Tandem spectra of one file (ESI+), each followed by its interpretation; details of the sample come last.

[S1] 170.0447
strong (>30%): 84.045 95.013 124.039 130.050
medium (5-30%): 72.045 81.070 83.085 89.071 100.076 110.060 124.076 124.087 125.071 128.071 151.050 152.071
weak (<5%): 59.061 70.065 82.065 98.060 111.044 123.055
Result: [M+H]+ of C7H7NO4; probably N-(2-furoyl)glycine, O=C(O)CNC(=O)c1ccco1 or a near isomer. Confidence 0.73. RT = 503 s.
Peak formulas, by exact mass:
  70.065: C4H8N+ (C3O4 lost)
  72.045: C3H6NO+ (C4H2O3 lost)
  82.065: C5H8N+ (C2O4 lost)
  84.045: C4H6NO+ (C3H2O3 lost)
  95.013: C5H3O2+ (C2H5NO2 lost)
  98.060: C5H8NO+ (C2O3 lost)
  111.044: C6H7O2+ (CHNO2 lost)
  124.039: C6H6NO2+ (CH2O2 lost)
Ranked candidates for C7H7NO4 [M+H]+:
  N-(2-furoyl)glycine, O=C(O)CNC(=O)c1ccco1 0.49
  something else 0.51

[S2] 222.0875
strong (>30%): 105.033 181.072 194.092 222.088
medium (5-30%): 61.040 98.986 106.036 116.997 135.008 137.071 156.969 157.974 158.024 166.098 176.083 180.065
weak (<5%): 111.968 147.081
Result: Neutral losses: CO to 194.092. Low-mass fragments fit 137.071 C7H9N2O+. RT = 374 s

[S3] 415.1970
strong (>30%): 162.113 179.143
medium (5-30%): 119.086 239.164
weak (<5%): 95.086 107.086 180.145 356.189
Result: Tentative composition C20H31O9+. Confidence 0.54. RT = 309 s.
Peak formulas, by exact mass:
  95.086: C7H11+
  107.086: C8H11+
  119.086: C9H11+
  179.143: C12H19O+
  239.164: C14H23O3+

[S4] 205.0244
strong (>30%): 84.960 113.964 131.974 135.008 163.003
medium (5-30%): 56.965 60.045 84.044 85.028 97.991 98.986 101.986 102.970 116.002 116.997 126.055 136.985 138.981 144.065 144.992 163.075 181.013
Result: Reads as inorganic or metal-containing ion. Confidence 0.80. RT = 408 s

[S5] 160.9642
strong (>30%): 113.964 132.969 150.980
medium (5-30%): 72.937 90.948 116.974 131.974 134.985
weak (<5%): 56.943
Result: Reads as inorganic or metal-containing ion. Confidence 0.80. RT = 724 s

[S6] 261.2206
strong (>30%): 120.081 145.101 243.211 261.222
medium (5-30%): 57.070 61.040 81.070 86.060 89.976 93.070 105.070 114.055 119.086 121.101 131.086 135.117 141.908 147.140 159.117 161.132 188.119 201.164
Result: Neutral losses: H2O to 243.211. Low-mass fragments fit 161.132 C12H17+, 159.117 C12H15+, 145.101 C11H13+, 135.117 C10H15+, 131.086 C10H11+, 121.101 C9H13+, 119.086 C9H11+, 105.070 C8H9+, 93.070 C7H9+, 81.070 C6H9+, 57.070 C4H9+. RT = 306 s

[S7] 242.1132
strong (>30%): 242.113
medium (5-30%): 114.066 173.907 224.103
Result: Likely formula C10H15N3O4 ([M+H]+, ion C10H16N3O4+). Confidence 0.89. RT = 603 s.
Peak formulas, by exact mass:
  114.066: C4H8N3O+
  224.103: C10H14N3O3+ (H2O lost)
  242.113: C10H16N3O4+ (precursor)

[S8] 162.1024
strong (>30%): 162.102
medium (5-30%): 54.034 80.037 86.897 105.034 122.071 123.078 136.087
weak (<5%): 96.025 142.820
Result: Likely formula C9H11N3 ([M+H]+, ion C9H12N3+). Confidence 0.85. RT = 639 s.
Peak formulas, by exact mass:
  54.034: C3H4N+
  80.037: C4H4N2+•
  122.071: C6H8N3+ (C3H4 lost)
  123.078: C6H9N3+•
  136.087: C7H10N3+ (C2H2 lost)
  162.102: C9H12N3+ (precursor)

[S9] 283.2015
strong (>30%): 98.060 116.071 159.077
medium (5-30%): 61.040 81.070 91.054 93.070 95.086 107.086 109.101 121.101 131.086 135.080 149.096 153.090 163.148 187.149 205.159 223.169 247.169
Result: Tentative composition C15H27N2O3+. This spectrum alone may not be enough to confirm it. Confidence 0.51. RT = 287 s.
Peak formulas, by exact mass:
  81.070: C6H9+
  91.054: C7H7+
  93.070: C7H9+
  95.086: C7H11+
  98.060: C5H8NO+
  107.086: C8H11+
  109.101: C8H13+
  116.071: C5H10NO2+
  121.101: C9H13+
  131.086: C10H11+
  135.080: C9H11O+
  149.096: C10H13O+
  153.090: C9H13O2+
  159.077: C6H11N2O3+
  163.148: C12H19+
  187.149: C14H19+ (CH8N2O3 lost)
  205.159: C14H21O+ (CH6N2O2 lost)
  223.169: C14H23O2+ (CH4N2O lost)

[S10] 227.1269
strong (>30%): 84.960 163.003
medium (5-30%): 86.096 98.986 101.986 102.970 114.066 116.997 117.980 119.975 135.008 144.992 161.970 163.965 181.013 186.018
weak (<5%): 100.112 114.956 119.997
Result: Low-mass fragments fit 114.066 C4H8N3O+, 86.096 C5H12N+. RT = 402 s

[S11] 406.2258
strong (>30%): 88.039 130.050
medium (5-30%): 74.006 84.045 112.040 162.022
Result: Ranked ion formulas (unconfirmed): C19H36NO6S+ (score 0.35, explains 89%). Low-mass fragments fit 130.050 C5H8NO3+, 112.040 C5H6NO2+, 88.039 C3H6NO2+, 84.045 C4H6NO+. RT = 320 s

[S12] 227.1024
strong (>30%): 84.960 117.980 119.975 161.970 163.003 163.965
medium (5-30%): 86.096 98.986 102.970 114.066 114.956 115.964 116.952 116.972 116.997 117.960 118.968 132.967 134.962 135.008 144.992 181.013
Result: Low-mass fragments fit 86.096 C5H12N+. RT = 449 s

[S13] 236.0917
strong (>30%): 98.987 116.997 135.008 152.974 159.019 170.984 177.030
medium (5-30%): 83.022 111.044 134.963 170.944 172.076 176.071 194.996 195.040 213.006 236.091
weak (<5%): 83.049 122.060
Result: Probably not a sample metabolite as such: calcium adduct ion, CaC6H18N3O4+. Confidence 0.68. RT = 317 s

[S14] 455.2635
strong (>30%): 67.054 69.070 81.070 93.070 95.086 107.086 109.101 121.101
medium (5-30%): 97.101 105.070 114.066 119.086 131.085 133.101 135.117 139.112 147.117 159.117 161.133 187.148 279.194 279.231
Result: Tentative composition C24H39O8+. Confidence 0.82. RT = 288 s.
Peak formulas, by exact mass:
  67.054: C5H7+
  69.070: C5H9+
  81.070: C6H9+
  93.070: C7H9+
  95.086: C7H11+
  97.101: C7H13+
  105.070: C8H9+
  107.086: C8H11+
  109.101: C8H13+
  119.086: C9H11+
  121.101: C9H13+
  131.085: C10H11+
  133.101: C10H13+
  135.117: C10H15+
  139.112: C9H15O+
  147.117: C11H15+
  159.117: C12H15+
  161.133: C12H17+
  187.148: C14H19+
  279.231: C18H31O2+

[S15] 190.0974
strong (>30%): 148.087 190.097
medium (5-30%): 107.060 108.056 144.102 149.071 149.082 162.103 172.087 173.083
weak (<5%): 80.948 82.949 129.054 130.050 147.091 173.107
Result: Likely formula C10H11N3O ([M+H]+, ion C10H12N3O+). Confidence 0.75. RT = 559 s.
Peak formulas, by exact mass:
  107.060: C6H7N2+ (C4H5NO lost)
  108.056: C5H6N3+ (C5H6O lost)
  147.091: C9H11N2+ (HNCO lost)
  148.087: C8H10N3+ (C2H2O lost)
  149.071: C8H9N2O+ (C2H3N lost)
  162.103: C9H12N3+ (CO lost)
  172.087: C10H10N3+ (H2O lost)
  190.097: C10H12N3O+ (precursor)
Ranked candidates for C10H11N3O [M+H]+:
  Cc1cc(C)n2c(=O)cc(C)nc2n1 (in silico) 0.10
  something else 0.90

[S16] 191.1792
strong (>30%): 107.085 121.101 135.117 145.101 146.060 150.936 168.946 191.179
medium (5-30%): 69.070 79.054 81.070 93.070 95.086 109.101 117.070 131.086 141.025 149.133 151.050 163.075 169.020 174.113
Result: Tentative composition C14H23+. RT = 285 s

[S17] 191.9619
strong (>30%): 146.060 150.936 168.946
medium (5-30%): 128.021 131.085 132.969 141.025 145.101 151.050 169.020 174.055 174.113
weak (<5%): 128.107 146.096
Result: Probably not a sample metabolite as such: iron adduct ion, FeC3H7N3OCl+. Confidence 0.85. RT = 309 s

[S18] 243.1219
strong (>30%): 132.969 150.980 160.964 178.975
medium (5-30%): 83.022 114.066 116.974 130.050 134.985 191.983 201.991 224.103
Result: Low-mass fragments fit 114.066 C4H8N3O+. RT = 384 s

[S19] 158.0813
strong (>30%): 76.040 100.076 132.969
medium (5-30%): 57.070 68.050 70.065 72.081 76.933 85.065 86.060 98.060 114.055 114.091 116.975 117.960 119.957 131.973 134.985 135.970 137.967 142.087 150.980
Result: Likely formula C7H11NO3 ([M+H]+, ion C7H12NO3+). Confidence 0.80. RT = 456 s.
Peak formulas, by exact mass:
  57.070: C4H9+
  68.050: C4H6N+ (C3H6O3 lost)
  70.065: C4H8N+ (C3H4O3 lost)
  72.081: C4H10N+ (C3H2O3 lost)
  76.040: C2H6NO2+ (C5H6O lost)
  85.065: C5H9O+ (C2H3NO2 lost)
  86.060: C4H8NO+ (C3H4O2 lost)
  98.060: C5H8NO+ (C2H4O2 lost)
  100.076: C5H10NO+ (C2H2O2 lost)
  114.055: C5H8NO2+ (C2H4O lost)
  114.091: C6H12NO+ (CO2 lost)

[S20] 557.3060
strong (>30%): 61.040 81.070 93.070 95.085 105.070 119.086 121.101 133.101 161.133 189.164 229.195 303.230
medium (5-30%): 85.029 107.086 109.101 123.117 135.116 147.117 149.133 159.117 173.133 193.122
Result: Ranked ion formulas (unconfirmed): C27H45N2O10+ (score 0.39, explains 100%). Low-mass fragments fit 173.133 C13H17+, 161.133 C12H17+, 159.117 C12H15+, 149.133 C11H17+, 147.117 C11H15+, 135.116 C10H15+, 133.101 C10H13+, 123.117 C9H15+, 121.101 C9H13+, 119.086 C9H11+, 109.101 C8H13+, 107.086 C8H11+, 105.070 C8H9+, 95.085 C7H11+, 93.070 C7H9+, 85.029 C4H5O2+, 81.070 C6H9+. RT = 303 s

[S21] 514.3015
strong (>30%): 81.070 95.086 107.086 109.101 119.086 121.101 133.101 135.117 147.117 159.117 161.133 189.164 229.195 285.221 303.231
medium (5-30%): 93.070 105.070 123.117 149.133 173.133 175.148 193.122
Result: Likely formula C26H40O9 ([M+NH4]+, ion C26H44NO9+). Another ion of the same compound would help confirm this. Confidence 0.88. RT = 302 s.
Peak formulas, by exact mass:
  81.070: C6H9+
  93.070: C7H9+
  95.086: C7H11+
  105.070: C8H9+
  107.086: C8H11+
  109.101: C8H13+
  119.086: C9H11+
  121.101: C9H13+
  123.117: C9H15+
  133.101: C10H13+
  135.117: C10H15+
  147.117: C11H15+
  149.133: C11H17+
  159.117: C12H15+
  161.133: C12H17+
  173.133: C13H17+
  175.148: C13H19+
  189.164: C14H21+
  193.122: C12H17O2+
  229.195: C17H25+
  285.221: C20H29O+
  303.231: C20H31O2+

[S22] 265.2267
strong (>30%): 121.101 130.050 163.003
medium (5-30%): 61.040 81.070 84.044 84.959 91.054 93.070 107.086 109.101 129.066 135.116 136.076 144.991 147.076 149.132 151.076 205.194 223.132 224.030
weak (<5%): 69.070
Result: Low-mass fragments fit 149.132 C11H17+, 136.076 C8H10NO+, 135.116 C10H15+, 121.101 C9H13+, 109.101 C8H13+, 107.086 C8H11+, 93.070 C7H9+, 91.054 C7H7+, 84.044 C4H6NO+, 81.070 C6H9+. RT = 364 s

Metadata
Species: Homo sapiens
Mass spectrometer: Q Exactive
Study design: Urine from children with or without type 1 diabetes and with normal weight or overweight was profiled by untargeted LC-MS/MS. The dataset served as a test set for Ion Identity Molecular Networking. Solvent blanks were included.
Material: urine
Method: C18 RP-UHPLC, positive mode, Q Exactive
Clinical group: type 1 diabetes, overweight
Dataset: IIN - Seed Urine Data
Repository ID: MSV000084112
